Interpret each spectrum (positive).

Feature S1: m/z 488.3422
55.0549/9 "C4H7+";57.0705/15 "C4H9+";73.0653/6 "C4H9O+";
83.0859/4 "C6H11+";87.0444/6 "C4H7O2+";89.0601/100 "C4H9O2+";
101.0963/11 "C6H13O+";117.0911/5 "C6H13O2+";133.0858/43;
145.1221/22 "C8H17O2+";177.1119/17;189.1483/12 "C10H21O3+";
221.1380/4 "C10H21O5+";471.3155/12 "C22H47O10+ loss of NH3"
Assignment: Tentatively CCCCOCCOCCOCCOCCOCCOCCOCCOCCOCCO (C22H46O10, [M+NH4]+). Likely class: Organooxygen compounds. Confidence 0.63. Elutes at 2.4 min.
Chance of each structure for C22H46O10 [M+NH4]+: CCCCOCCOCCOCCOCCOCCOCCOCCOCCOCCO: 0.63; not listed: 0.37

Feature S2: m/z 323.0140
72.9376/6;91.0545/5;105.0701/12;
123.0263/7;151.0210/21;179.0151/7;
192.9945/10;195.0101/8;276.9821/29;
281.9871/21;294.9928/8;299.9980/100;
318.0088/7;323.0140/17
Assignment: Likely iron adduct ion: FeC12H15N2O3S+. Confidence 0.56. Elutes at 2.4 min.

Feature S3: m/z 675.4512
57.0706/5 "C4H9+";69.0704/6 "C5H9+";73.0653/8 "C4H9O+";
85.1016/29 "C6H13+";87.0444/15 "C4H7O2+";89.0601/100 "C4H9O2+";
117.0910/8 "C6H13O2+";133.0858/42;173.1535/7 "C10H21O2+";
177.1119/13
Assignment: Ion formula probably C32H67O14+. This ion alone may not settle the call. Confidence 0.72. Elutes at 2.6 min.

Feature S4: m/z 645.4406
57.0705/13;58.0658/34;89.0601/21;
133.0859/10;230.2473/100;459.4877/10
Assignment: Ion formula probably C31H65O13+. A better scan would help confirm this. Some main peaks are unassigned, so the spectrum may be mixed. Elutes at 2.7 min.

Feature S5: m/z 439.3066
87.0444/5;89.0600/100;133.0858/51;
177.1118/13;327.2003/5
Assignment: Low-mass fragments fit 89.0600 C4H9O2+, 87.0444 C4H7O2+. Possible markers: 89.0600 (polyethylene glycol unit). Candidate ion formulas, none certain: C25H43O6+ (80% of fragment height). Elutes at 2.7 min.

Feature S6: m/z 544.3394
60.0814/12 "C3H10N+";71.0735/5;71.0860/5 "C5H11+";
86.0968/41 "C5H12N+";89.0600/15;104.1072/54 "C5H14NO+";
124.9998/26;133.0858/8;184.0730/100;
526.3282/4 "C26H50NNaO6P+ loss of H2O";544.3388/16 "precursor"
Assignment: Ion formula probably C26H52NNaO7P+. This ion alone may not settle the call. Confidence 0.80. Elutes at 2.8 min.

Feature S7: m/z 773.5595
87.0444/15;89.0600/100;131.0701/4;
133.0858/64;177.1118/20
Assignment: Low-mass fragments fit 89.0600 C4H9O2+, 87.0444 C4H7O2+. Possible markers: 89.0600 (polyethylene glycol unit). Elutes at 3.0 min.

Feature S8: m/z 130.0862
84.0448/100 "C4H6NO+ loss of C2H6O";84.0812/11 "C5H10N+ loss of CH2O2"
Assignment: Tentatively Pipecolic acid, O=C(O)C1CCCCN1 (C6H11NO2, [M+H]+). Likely class: Carboxylic acids and derivatives. Confidence 0.65. Elutes at 3.1 min.
Chance of each structure for C6H11NO2 [M+H]+: Pipecolic acid, O=C(O)C1CCCCN1: 0.65; not listed: 0.35

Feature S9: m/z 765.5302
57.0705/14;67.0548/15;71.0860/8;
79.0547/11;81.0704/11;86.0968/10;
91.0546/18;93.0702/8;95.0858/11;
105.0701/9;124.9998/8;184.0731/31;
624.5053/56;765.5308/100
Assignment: Low-mass fragments fit 105.0701 C8H9+, 95.0858 C7H11+, 93.0702 C7H9+, 91.0546 C7H7+, 86.0968 C5H12N+, 81.0704 C6H9+, 79.0547 C6H7+, 71.0860 C5H11+, 67.0548 C5H7+, 57.0705 C4H9+. Possible markers: 91.0546 (benzyl or tropylium). Elutes at 3.3 min.

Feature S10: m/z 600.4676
87.0444/7 "C4H7O2+";89.0601/100 "C4H9O2+";133.0859/64;
177.1119/24;221.1379/5 "C10H21O5+";415.2530/36 "C18H39O10+ loss of C12H27N"
Assignment: [M+NH4]+ of C30H62O10; probably Polidocanol, CCCCCCCCCCCCOCCOCCOCCOCCOCCOCCOCCOCCOCCO or a near isomer. Likely class: Organooxygen compounds. Confidence 0.72. Elutes at 3.7 min.
Chance of each structure for C30H62O10 [M+NH4]+: Polidocanol, CCCCCCCCCCCCOCCOCCOCCOCCOCCOCCOCCOCCOCCO: 0.72; not listed: 0.28

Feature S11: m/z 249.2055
57.0706/100 "C4H9+ loss of C9H20O4";89.0601/92 "C4H9O2+ loss of C9H20O2";107.0705/4 "C4H11O3+ loss of C9H18O";
130.0864/4;133.0859/19;151.0963/29 "C6H15O4+ loss of C7H14"
Assignment: [M+H]+ of C13H28O4, probably 2-[2-(2-heptoxyethoxy)ethoxy]ethanol, CCCCCCCOCCOCCOCCO. Likely class: Organooxygen compounds. Confidence 0.75. Elutes at 3.7 min.
Chance of each structure for C13H28O4 [M+H]+: 2-[2-(2-heptoxyethoxy)ethoxy]ethanol, CCCCCCCOCCOCCOCCO: 0.75; not listed: 0.25

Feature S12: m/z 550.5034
57.0706/28 "C4H9+";71.0861/20 "C5H11+";85.1016/6 "C6H13+";
89.0601/100;133.0859/45;151.0968/5 "C6H15O4+";
177.1117/10;239.1484/60 "C10H23O6+";337.2578/13 "C17H37O6+";
351.2733/23 "C18H39O6+ loss of C13H29N";365.2892/12 "C19H41O6+ loss of C12H27N";550.5025/9 "precursor"
Assignment: Likely formula C31H64O6 ([M+NH4]+, ion C31H68NO6+). Likely class: Organooxygen compounds. Confidence 0.80. Elutes at 3.7 min.
Chance of each structure for C31H64O6 [M+NH4]+: CCCCCCCCCCCCCOCCOCCOCCOCCOCCOCCCCCCCC: 0.24; CCCCCCCCCCCCCCCCCCCCCOCCOCCOCCOCCOCCO (in silico): 0.06; not listed: 0.70

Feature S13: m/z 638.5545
57.0706/33 "C4H9+";71.0861/24 "C5H11+";73.0653/7 "C4H9O+";
85.1016/6 "C6H13+";87.0445/6 "C4H7O2+";89.0601/100;
117.0910/8 "C6H13O2+";133.0859/48;177.1119/16;
184.0729/5;239.1485/5 "C10H23O6+";327.2007/28 "C14H31O8+";
439.3257/7 "C22H47O8+ loss of C13H29N";638.5551/12 "precursor"
Assignment: Likely formula C35H72O8 ([M+NH4]+, ion C35H76NO8+). Likely class: Organooxygen compounds. Confidence 0.85. Elutes at 3.8 min.
Chance of each structure for C35H72O8 [M+NH4]+: CCCCCCCCCCCCCOCCOCCOCCOCCOCCOCCOCCOCCCCCCCC: 0.21; CCCCCCCCCCCCCCCCCCCCCOCCOCCOCCOCCOCCOCCOCCO (in silico): 0.04; not listed: 0.75

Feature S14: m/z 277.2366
57.0706/32 "C4H9+";71.0861/49 "C5H11+";85.1016/23 "C6H13+ loss of C9H20O4";
89.0601/100;130.0860/4;133.0858/24;
151.0964/34 "C6H15O4+ loss of C9H18"
Assignment: Tentatively 2-[2-(2-nonoxyethoxy)ethoxy]ethanol, CCCCCCCCCOCCOCCOCCO (C15H32O4, [M+H]+). Likely class: Organooxygen compounds. Confidence 0.64. Elutes at 4.0 min.
Chance of each structure for C15H32O4 [M+H]+: 2-[2-(2-nonoxyethoxy)ethoxy]ethanol, CCCCCCCCCOCCOCCOCCO: 0.64; not listed: 0.36

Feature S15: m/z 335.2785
57.0706/26 "C4H9+";71.0861/23 "C5H11+";85.1016/22 "C6H13+";
89.0601/100;107.0705/6 "C4H11O3+";130.0862/4;
133.0859/32;151.0965/8 "C6H15O4+ loss of C12H24O";177.1116/7;
195.1226/36 "C8H19O5+ loss of C10H20";335.2826/7 "precursor"
Assignment: [M+H]+ of C18H38O5; a weak lead is 2-[2-[2-(2-decoxyethoxy)ethoxy]ethoxy]ethanol, CCCCCCCCCCOCCOCCOCCOCCO or something close to it. Likely class: Organooxygen compounds. Confidence 0.69. Elutes at 4.2 min.
Chance of each structure for C18H38O5 [M+H]+: 2-[2-[2-(2-decoxyethoxy)ethoxy]ethoxy]ethanol, CCCCCCCCCCOCCOCCOCCOCCO: 0.69; not listed: 0.31

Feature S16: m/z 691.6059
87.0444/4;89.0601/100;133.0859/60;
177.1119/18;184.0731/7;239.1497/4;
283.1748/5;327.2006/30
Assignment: Candidate ion formulas, none certain: C40H83O8+ (90% of fragment height). The first would be C40H82O8 as [M+H]+. Assuming C40H83O8+: peaks explained: 327.2006 C14H31O8+, 283.1748 C12H27O7+, 239.1497 C10H23O6+, 87.0444 C4H7O2+. Elutes at 4.3 min.

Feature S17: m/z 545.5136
57.0706/8 "C4H9+";69.0706/6 "C5H9+";71.0862/4 "C5H11+";
89.0601/100;107.0705/8 "C4H11O3+";130.0862/5;
133.0859/38;151.0964/22 "C6H15O4+";177.1122/7;
195.1226/88 "C8H19O5+"
Assignment: [M+H]+ of C33H68O5; a weak lead is 2-[2-[2-(2-pentacosoxyethoxy)ethoxy]ethoxy]ethanol, CCCCCCCCCCCCCCCCCCCCCCCCCOCCOCCOCCOCCO or something close to it. Confidence 0.53. Elutes at 4.3 min.

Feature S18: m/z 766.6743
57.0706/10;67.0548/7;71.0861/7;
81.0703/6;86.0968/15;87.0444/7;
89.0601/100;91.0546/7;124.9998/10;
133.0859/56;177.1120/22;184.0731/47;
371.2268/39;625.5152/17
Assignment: Low-mass fragments fit 91.0546 C7H7+, 89.0601 C4H9O2+, 87.0444 C4H7O2+, 86.0968 C5H12N+, 81.0703 C6H9+, 71.0861 C5H11+, 67.0548 C5H7+, 57.0706 C4H9+. Possible markers: 89.0601 (polyethylene glycol unit). Elutes at 4.6 min.

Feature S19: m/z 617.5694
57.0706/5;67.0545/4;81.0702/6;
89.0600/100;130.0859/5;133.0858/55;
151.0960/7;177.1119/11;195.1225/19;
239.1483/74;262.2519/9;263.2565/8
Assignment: Low-mass fragments fit 89.0600 C4H9O2+, 81.0702 C6H9+, 57.0706 C4H9+. Possible markers: 89.0600 (polyethylene glycol unit). Elutes at 4.9 min.

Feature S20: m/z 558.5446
82.0656/12 "C5H8N+";89.0601/52;91.0546/8 "C7H7+";
133.0858/8;151.0963/100 "C6H15O4+";264.2680/61 "C18H34N+";
541.4056/7
Assignment: Ion formula probably C34H72NO4+. This ion alone may not settle the call. Confidence 0.66. Elutes at 5.0 min.

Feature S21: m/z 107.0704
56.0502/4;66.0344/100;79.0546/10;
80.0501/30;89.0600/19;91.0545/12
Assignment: Mass differences fit H2O to 89.0600. Low-mass fragments fit 89.0600 C4H9O2+. Possible markers: 89.0600 (polyethylene glycol unit). Elutes at 5.2 min.

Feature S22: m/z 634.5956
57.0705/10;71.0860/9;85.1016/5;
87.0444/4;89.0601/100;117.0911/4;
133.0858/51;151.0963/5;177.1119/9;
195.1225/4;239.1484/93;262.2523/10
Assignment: Low-mass fragments fit 89.0601 C4H9O2+, 85.1016 C6H13+, 71.0860 C5H11+, 57.0705 C4H9+. Possible markers: 89.0601 (polyethylene glycol unit). Elutes at 5.3 min.

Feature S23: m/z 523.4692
57.0707/1 "C4H9+";89.0601/20;130.0863/1;
133.0859/12;177.1121/3;283.1737/1;
327.2007/4;523.4689/100 "precursor"
Assignment: Likely formula C31H64O4 ([M+Na]+, ion C31H64NaO4+). Likely class: Organooxygen compounds. This ion alone may not settle the call. Confidence 0.80. Elutes at 5.3 min.

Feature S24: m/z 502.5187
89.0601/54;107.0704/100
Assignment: Low-mass fragments fit 107.0704 C4H11O3+, 89.0601 C4H9O2+. Possible markers: 89.0601 (polyethylene glycol unit). Elutes at 5.4 min.

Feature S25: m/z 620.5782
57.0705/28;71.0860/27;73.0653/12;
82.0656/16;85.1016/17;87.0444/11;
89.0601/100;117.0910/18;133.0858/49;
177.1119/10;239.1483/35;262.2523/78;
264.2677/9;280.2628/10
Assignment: Low-mass fragments fit 117.0910 C6H13O2+, 89.0601 C4H9O2+, 87.0444 C4H7O2+, 85.1016 C6H13+, 82.0656 C5H8N+, 73.0653 C4H9O+, 71.0860 C5H11+, 57.0705 C4H9+. Possible markers: 89.0601 (polyethylene glycol unit). Elutes at 5.4 min.

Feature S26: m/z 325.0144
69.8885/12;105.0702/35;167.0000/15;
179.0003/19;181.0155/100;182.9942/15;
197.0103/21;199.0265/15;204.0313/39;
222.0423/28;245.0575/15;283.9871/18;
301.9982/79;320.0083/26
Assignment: Mass differences fit SO3 to 245.0575. Low-mass fragments fit 105.0702 C8H9+. Elutes at 5.6 min.

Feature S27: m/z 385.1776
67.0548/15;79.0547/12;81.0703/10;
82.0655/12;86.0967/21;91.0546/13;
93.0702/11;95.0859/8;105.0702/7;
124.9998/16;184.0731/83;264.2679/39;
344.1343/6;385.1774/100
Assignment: Low-mass fragments fit 105.0702 C8H9+, 95.0859 C7H11+, 93.0702 C7H9+, 91.0546 C7H7+, 86.0967 C5H12N+, 82.0655 C5H8N+, 81.0703 C6H9+, 79.0547 C6H7+, 67.0548 C5H7+. Possible markers: 91.0546 (benzyl or tropylium). Elutes at 5.7 min.

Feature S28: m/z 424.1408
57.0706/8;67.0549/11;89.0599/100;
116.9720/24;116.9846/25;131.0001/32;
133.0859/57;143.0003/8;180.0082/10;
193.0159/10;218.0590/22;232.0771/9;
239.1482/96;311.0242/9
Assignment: Low-mass fragments fit 89.0599 C4H9O2+, 67.0549 C5H7+, 57.0706 C4H9+. Possible markers: 89.0599 (polyethylene glycol unit). Elutes at 5.7 min.

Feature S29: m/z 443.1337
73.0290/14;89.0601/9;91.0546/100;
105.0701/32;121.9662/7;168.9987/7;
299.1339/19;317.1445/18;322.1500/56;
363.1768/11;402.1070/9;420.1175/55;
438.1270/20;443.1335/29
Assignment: Mass differences fit SO3 to 363.1768. Low-mass fragments fit 105.0701 C8H9+, 91.0546 C7H7+, 89.0601 C4H9O2+, 73.0290 C3H5O2+. Possible markers: 91.0546 (benzyl or tropylium). Elutes at 5.7 min.

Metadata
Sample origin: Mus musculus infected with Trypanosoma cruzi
MS platform: q-exactive plus
Health: chronic Chagas disease
Material: left ventricle, inner wall
Treatment: Trypanosoma cruzi infection
Study: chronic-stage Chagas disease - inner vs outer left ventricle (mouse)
